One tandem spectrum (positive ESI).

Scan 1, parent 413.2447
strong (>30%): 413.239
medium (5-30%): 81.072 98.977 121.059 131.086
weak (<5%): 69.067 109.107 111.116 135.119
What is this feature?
Small ions: 131.086 C10H11+, 111.116 C8H15+. Formula: undetermined. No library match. RT = 8.0 min

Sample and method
Source given for the study: unidentified soil organisms
Mass spectrometer: TripleTOF 5600
Study design: Untargeted metabolomics of soil samples was used to study how soil metabolites change under different nitrogen deposition conditions.
Material: soil
Method: positive mode, TripleTOF 5600
Study: Nitrogen deposition soil samples
MassIVE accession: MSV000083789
